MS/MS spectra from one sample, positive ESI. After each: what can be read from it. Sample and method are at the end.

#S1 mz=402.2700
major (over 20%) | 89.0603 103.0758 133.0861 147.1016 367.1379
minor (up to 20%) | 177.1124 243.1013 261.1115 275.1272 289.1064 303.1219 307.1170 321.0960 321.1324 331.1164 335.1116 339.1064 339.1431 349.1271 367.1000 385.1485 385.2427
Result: [M+NH4]+ of C17H36O9; a weak lead is COCCOCCOCCOCCOCCOCCOCCOCCO or something close to it. It comes off at 4.2 min.
Annotated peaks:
- 89.0603 = C4H9O2+
- 103.0758 = C5H11O2+
- 133.0861 = C6H13O3+
- 147.1016 = C7H15O3+
- 177.1124 = C8H17O4+
Possible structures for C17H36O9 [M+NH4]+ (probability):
- COCCOCCOCCOCCOCCOCCOCCOCCO, p=35%
- not listed, p=65%

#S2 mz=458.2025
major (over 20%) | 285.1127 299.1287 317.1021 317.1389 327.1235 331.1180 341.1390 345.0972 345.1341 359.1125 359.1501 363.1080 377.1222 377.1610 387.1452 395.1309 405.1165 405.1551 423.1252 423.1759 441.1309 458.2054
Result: The ion is C21H32NO10+. It comes off at 4.3 min.
Annotated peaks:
- 299.1287 = C18H19O4+
- 317.1389 = C18H21O5+
- 327.1235 = C19H19O5+
- 331.1180 = C18H19O6+
- 341.1390 = C20H21O5+
- 345.0972 = C18H17O7+
- 345.1341 = C19H21O6+
- 359.1125 = C19H19O7+ loss of C2H13NO3
- 359.1501 = C20H23O6+ loss of CH9NO4
- 363.1080 = C18H19O8+ loss of C3H13NO2
- 377.1610 = C20H25O7+ loss of CH7NO3
- 387.1452 = C21H23O7+ loss of H9NO3
- 405.1551 = C21H25O8+ loss of 2 H2O + NH3
- 458.2054 = C21H32NO10+ (precursor)

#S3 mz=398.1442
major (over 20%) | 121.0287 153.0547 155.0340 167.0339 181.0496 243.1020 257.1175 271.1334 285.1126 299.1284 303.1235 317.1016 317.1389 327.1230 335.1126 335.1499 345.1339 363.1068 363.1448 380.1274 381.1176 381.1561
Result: Ion C18H24NO9+, likely [M+NH4]+ of C18H20O9; structure open. It comes off at 4.3 min.

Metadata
Source given for the study: environmental samples
Instrument: Q Exactive
Study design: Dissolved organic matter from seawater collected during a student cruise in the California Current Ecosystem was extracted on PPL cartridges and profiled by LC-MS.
Sample metadata: material: seawater dissolved organic matter; setting: California Current Ecosystem, open ocean; extract: solid-phase extraction, PPL cartridge
Project: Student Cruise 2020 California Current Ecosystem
